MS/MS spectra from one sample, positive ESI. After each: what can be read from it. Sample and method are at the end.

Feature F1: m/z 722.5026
abundant: 89.0596 [C4H9O2+], 133.0856 [C6H13O3+], 291.2310 [C19H31O2+] | less abundant: 87.0440 [C4H7O2+], 247.2051 [C17H27O+], 85.1011 [C6H13+], 177.1119 [C8H17O4+], 121.0645 [C8H9O+], 147.0800 [C10H11O+] | low abundance: 131.0700 [C6H11O3+], 165.0907 [C10H13O2+], 335.2569 [C21H35O3+], 175.0961 [C8H15O4+], 705.4763 [C37H69O12+ (loss of NH3)], 722.5046 [precursor], 149.0960 [C10H13O+], 163.1113 [C11H15O+], 135.0801 [C9H11O+], 191.1061 [C12H15O2+], 273.2210, 209.1168, 107.0701, 93.0696, 91.0540, 193.1214, 221.1375, 289.2513, 211.1326, 119.0853, 255.1576, 317.2476, 235.1330
-> Tentatively CCCCCCCCCc1ccc(OCCOCCOCCOCCOCCOCCOCCOCCOCCOCCOCCO)cc1 or a related isomer (C37H68O12, [M+NH4]+). Likely class: Phenol ethers. Retention 5.5 min.
Possible structures for C37H68O12 [M+NH4]+ (probability): CCCCCCCCCc1ccc(OCCOCCOCCOCCOCCOCCOCCOCCOCCOCCOCCO)cc1: 0.34; CCCCCCC(C)(C)c1ccc(OCCOCCOCCOCCOCCOCCOCCOCCOCCOCCOCCO)cc1: 0.09; CCC(C)CCC(CC)c1ccc(OCCOCCOCCOCCOCCOCCOCCOCCOCCOCCOCCO)cc1: 0.04; not listed: 0.53

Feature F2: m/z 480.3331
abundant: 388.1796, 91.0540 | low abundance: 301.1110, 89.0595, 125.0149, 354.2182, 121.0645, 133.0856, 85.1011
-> Small ions: 91.0540 C7H7+, 89.0595 C4H9O2+. Retention 5.5 min.

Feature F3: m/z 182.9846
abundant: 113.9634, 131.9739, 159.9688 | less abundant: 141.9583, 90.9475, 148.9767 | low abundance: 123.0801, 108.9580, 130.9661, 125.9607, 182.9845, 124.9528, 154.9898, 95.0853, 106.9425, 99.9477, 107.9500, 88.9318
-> Likely inorganic or metal-containing ion. Retention 5.5 min.

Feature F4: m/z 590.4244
abundant: 89.0596, 133.0856, 291.2309 [C19H31O2+] | less abundant: 121.0645 [C8H9O+], 247.2051 [C17H27O+], 85.1011 [C6H13+], 177.1119, 165.0907 [C10H13O2+], 573.3979 [C31H57O9+ (loss of NH3)], 87.0440 [C4H7O2+], 147.0802 [C10H11O+] | low abundance: 149.0958 [C10H13O+], 209.1170 [C12H17O3+], 447.2580 [C22H39O9+ (loss of C9H21N)], 335.2579, 135.0801 [C9H11O+], 163.1111 [C11H15O+], 131.0700 [C6H11O3+], 191.1061 [C12H15O2+], 590.4297 [precursor], 93.0698, 273.2198, 167.1060, 235.1325, 255.1588, 221.1379, 119.0853, 107.0702, 447.3470, 175.0963, 91.0541, 119.0489, 359.2058, 133.0608, 211.1328, 193.1224
-> Tentatively CCCCCCCCCc1ccc(OCCOCCOCCOCCOCCOCCOCCOCCO)cc1 or a related isomer (C31H56O9, [M+NH4]+). Retention 5.6 min.
Possible structures for C31H56O9 [M+NH4]+ (probability): CCCCCCCCCc1ccc(OCCOCCOCCOCCOCCOCCOCCOCCO)cc1: 0.30; CCCCCCC(C)(C)c1ccc(OCCOCCOCCOCCOCCOCCOCCOCCO)cc1: 0.20; not listed: 0.50

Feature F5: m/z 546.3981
abundant: 89.0595, 133.0856, 291.2308 [C19H31O2+], 121.0645 [C8H9O+], 247.2050 [C17H27O+], 165.0907 [C10H13O2+] | less abundant: 85.1011 [C6H13+], 529.3721 [C29H53O8+ (loss of NH3)], 403.2316 [C20H35O8+ (loss of C9H21N)], 177.1118, 209.1167 [C12H17O3+], 147.0800 [C10H11O+], 87.0440 [C4H7O2+] | low abundance: 335.2571, 149.0957 [C10H13O+], 315.1790 [C16H27O6+], 135.0800 [C9H11O+], 93.0697 [C7H9+], 191.1061, 163.1111, 131.0699, 546.4002 [precursor], 221.1377, 359.2050, 273.2202, 211.1324, 91.0538, 107.0700, 447.3459, 167.1063, 119.0853, 317.2466
-> Tentatively CCCCCCCCCc1ccc(OCCOCCOCCOCCOCCOCCOCCO)cc1 or a related isomer (C29H52O8, [M+NH4]+). Retention 5.6 min.
Possible structures for C29H52O8 [M+NH4]+ (probability): CCCCCCCCCc1ccc(OCCOCCOCCOCCOCCOCCOCCO)cc1: 0.22; CCCCCCC(C)(C)c1ccc(OCCOCCOCCOCCOCCOCCOCCO)cc1: 0.18; not listed: 0.60

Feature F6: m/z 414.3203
abundant: 271.1532 [C14H23O5+ (loss of C9H21N)], 121.0645 [C8H9O+], 165.0907 [C10H13O2+], 89.0596 | less abundant: 85.1011 [C6H13+], 133.0856, 209.1167 [C12H17O3+] | low abundance: 397.2941 [C23H41O5+ (loss of NH3)], 133.0645 [C9H9O+], 93.0697 [C7H9+], 291.2306, 177.1121, 247.2050, 147.0802 [C10H11O+], 183.1011, 227.1272, 119.0853
-> Ion C23H44NO5+, likely [M+NH4]+ of C23H40O5; structure open. Retention 5.6 min.
Possible structures for C23H40O5 [M+NH4]+ (probability): CCCCCCC(C)(C)c1ccc(OCCOCCOCCOCCO)cc1: 0.30; not listed: 0.70

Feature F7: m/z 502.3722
abundant: 89.0595, 133.0856, 121.0644 [C8H9O+], 359.2057 [C18H31O7+ (loss of C9H21N)], 165.0907 [C10H13O2+], 291.2308 | less abundant: 485.3462 [C27H49O7+ (loss of NH3)], 247.2050 [C17H27O+], 85.1011 [C6H13+], 177.1118, 209.1167 [C12H17O3+], 147.0801 [C10H11O+] | low abundance: 87.0439 [C4H7O2+], 271.1531 [C14H23O5+], 93.0697 [C7H9+], 335.2570, 315.1791 [C16H27O6+ (loss of C11H25NO)], 149.0958 [C10H13O+], 163.1114, 135.0801, 91.0539, 191.1059, 167.1063, 119.0854, 253.1422, 447.3463, 107.0700, 119.0490
-> Tentatively CCCCCCCCCc1ccc(OCCOCCOCCOCCOCCOCCO)cc1 or a related isomer (C27H48O7, [M+NH4]+). Retention 5.6 min.
Possible structures for C27H48O7 [M+NH4]+ (probability): CCCCCCC(C)(C)c1ccc(OCCOCCOCCOCCOCCOCCO)cc1: 0.21; CCCCCCCCCc1ccc(OCCOCCOCCOCCOCCOCCO)cc1: 0.14; not listed: 0.65

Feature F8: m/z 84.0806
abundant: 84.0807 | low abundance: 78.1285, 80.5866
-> Ion formula probably C5H10N+. Possibly formed in the source. Retention 5.4 min.

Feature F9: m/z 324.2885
abundant: 324.2885 [precursor], 81.0699 [C6H9+], 95.0854 [C7H11+], 307.2616 [C20H35O2+ (loss of NH3)], 306.2781 [C20H36NO+ (loss of H2O)] | less abundant: 109.1010 [C8H13+], 97.1010 [C7H13+], 107.0852 [C8H11+], 83.0855 [C6H11+], 121.1008 [C9H13+], 135.1166 [C10H15+ (loss of C10H23NO2)], 147.1166 [C11H15+ (loss of C9H23NO2)], 123.1165 [C9H15+], 161.1321 [C12H17+ (loss of C8H21NO2)], 245.2255 [C18H29+ (loss of C2H9NO2)], 97.0646 [C6H9O+] | low abundance: 93.0695 [C7H9+], 133.1011 [C10H13+ (loss of C10H25NO2)], 175.1471 [C13H19+ (loss of C7H19NO2)], 163.1481 [C12H19+ (loss of C8H19NO2)], 79.0544 [C6H7+], 105.0696 [C8H9+], 119.0855 [C9H11+], 149.1319 [C11H17+ (loss of C9H21NO2)], 137.1322 [C10H17+ (loss of C10H21NO2)], 263.2358 [C18H31O+ (loss of C2H7NO)], 128.8324, 217.1946, 91.0542 [C7H7+], 247.2399, 265.2503, 83.0212, 113.9939, 199.2418
-> Ion C20H38NO2+, likely [M+H]+ of C20H37NO2; structure open. Retention 5.7 min.

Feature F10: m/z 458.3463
abundant: 315.1793 [C16H27O6+ (loss of C9H21N)], 89.0596, 121.0645 [C8H9O+], 133.0856, 165.0907 [C10H13O2+] | less abundant: 441.3200 [C25H45O6+ (loss of NH3)], 209.1168 [C12H17O3+], 291.2309, 85.1011 [C6H13+], 247.2051 [C17H27O+], 147.0800 [C10H11O+] | low abundance: 177.1119, 93.0697 [C7H9+], 119.0853 [C9H11+], 227.1274 [C12H19O4+], 271.1536 [C14H23O5+ (loss of C11H25NO)], 149.0961, 163.1117, 87.0440, 135.0799, 335.2573, 91.0538, 119.0486, 447.3434, 139.0754
-> Tentatively CCCCCCCCCc1ccc(OCCOCCOCCOCCOCCO)cc1 or a related isomer (C25H44O6, [M+NH4]+). Retention 5.6 min.
Possible structures for C25H44O6 [M+NH4]+ (probability): CCCCCCC(C)(C)c1ccc(OCCOCCOCCOCCOCCO)cc1: 0.28; CCCCCCCCCc1ccc(OCCOCCOCCOCCOCCO)cc1: 0.14; not listed: 0.58

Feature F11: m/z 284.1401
abundant: 284.1404 [precursor], 242.1302 [C13H21ClNO+ (loss of C2H2O)] | less abundant: 270.1248 [C14H21ClNO2+ (loss of CH2)]
-> Ion formula probably C15H23ClNO2+. A better scan would help confirm this. Retention 5.5 min.

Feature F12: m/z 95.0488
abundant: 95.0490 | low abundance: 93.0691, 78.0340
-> The ion is C6H7O+. Possibly formed in the source. Retention 5.5 min.

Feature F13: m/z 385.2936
abundant: 323.2572 [C20H35O3+ (loss of C2H6O2)], 279.2310 [C18H31O2+ (loss of C4H10O3)] | less abundant: 153.1271 [C10H17O+], 95.0854 [C7H11+], 81.0698 [C6H9+], 109.1011 [C8H13+], 135.1168 [C10H15+], 107.0853 [C8H11+], 261.2211, 121.1011 [C9H13+], 93.0699 [C7H9+], 83.0854 [C6H11+] | low abundance: 385.2887, 233.2264 [C17H29+ (loss of C5H12O5)], 243.2103, 149.1322 [C11H17+], 100.0756, 123.1164 [C9H15+], 79.0542 [C6H7+], 251.2365 [C17H31O+ (loss of C5H10O4)], 349.2345, 131.0853 [C10H11+], 97.1010 [C7H13+], 147.1162 [C11H15+], 163.1477 [C12H19+], 163.1115 [C11H15O+], 137.1321 [C10H17+], 161.1324, 145.1008, 97.0645, 149.0954, 159.1170, 99.0806, 133.0648, 181.1584, 119.0851
-> Ion C22H41O5+, likely [M+H]+ of C22H40O5; structure open. Retention 5.6 min.
Possible structures for C22H40O5 [M+H]+ (probability): CCCCCCCC=CC(=O)CCCCCCCC(=O)OCCOCCO (in silico): 0.09; CCCCCC=CCC1OC1CCCCCCCC(=O)OCCOCCO (in silico): 0.04; not listed: 0.87

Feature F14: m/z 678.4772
abundant: 89.0596 [C4H9O2+], 133.0856 [C6H13O3+], 291.2309 [C19H31O2+] | less abundant: 247.2051 [C17H27O+], 87.0440 [C4H7O2+], 85.1011 [C6H13+], 177.1119 [C8H17O4+], 121.0645 [C8H9O+], 147.0801 [C10H11O+] | low abundance: 165.0906 [C10H13O2+], 131.0701 [C6H11O3+], 661.4523 [C35H65O11+ (loss of NH3)], 335.2571 [C21H35O3+], 149.0959 [C10H13O+], 678.4784 [precursor], 175.0965 [C8H15O4+], 135.0801 [C9H11O+], 191.1062 [C12H15O2+], 273.2205 [C19H29O+], 163.1114 [C11H15O+], 209.1165 [C12H17O3+], 193.1218, 221.1380, 107.0701, 211.1316, 317.2471, 93.0694, 235.1320, 117.0905, 447.3443, 535.3102, 91.0540
-> Tentatively CCCCCCCCCc1ccc(OCCOCCOCCOCCOCCOCCOCCOCCOCCOCCO)cc1 or a related isomer (C35H64O11, [M+NH4]+). Retention 5.6 min.
Possible structures for C35H64O11 [M+NH4]+ (probability): CCCCCCCCCc1ccc(OCCOCCOCCOCCOCCOCCOCCOCCOCCOCCO)cc1: 0.18; CCCCCCC(C)(C)c1ccc(OCCOCCOCCOCCOCCOCCOCCOCCOCCOCCO)cc1: 0.14; CC(C)CC(C)CC(C)c1ccc(OCCOCCOCCOCCOCCOCCOCCOCCOCCOCCO)cc1: 0.06; not listed: 0.62

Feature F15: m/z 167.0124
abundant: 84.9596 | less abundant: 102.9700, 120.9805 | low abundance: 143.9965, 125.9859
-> Likely inorganic or metal-containing ion. Retention 5.5 min.

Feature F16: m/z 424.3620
abundant: 75.0442 [C3H7O2+], 315.2881 [C19H39O3+ (loss of C3H11NO3)] | less abundant: 97.1009 [C7H13+], 83.0855 [C6H11+], 110.0809, 100.0755, 116.0703, 111.1168 [C8H15+] | low abundance: 85.1011 [C6H13+], 89.0597, 125.1323 [C9H17+], 133.0857, 81.0698, 93.0545, 90.9763, 87.0826, 95.0851, 140.0684
-> Tentatively Laureth-5, CCCCCCCCCCCCOCCOCCOCCOCCOCCO or a related isomer (C22H46O6, [M+NH4]+). A better scan would help confirm this. Retention 5.6 min.
Possible structures for C22H46O6 [M+NH4]+ (probability): Laureth-5, CCCCCCCCCCCCOCCOCCOCCOCCOCCO: 0.40; CCCCCCCCCCC(C)OCCOCCOCCOCCOCCO: 0.13; CCCCCCCCCC(CC)OCCOCCOCCOCCOCCO: 0.07; CCCCCCCC(CCCC)OCCOCCOCCOCCOCCO: 0.03; not listed: 0.37

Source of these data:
Sample origin: Homo sapiens
MS platform: Q Exactive
Method: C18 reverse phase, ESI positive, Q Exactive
Material: tooth powder
Clinical group: no disease reported
Extract: methanol-water (1:1)
Title: phase2 1000 teeth
Accession: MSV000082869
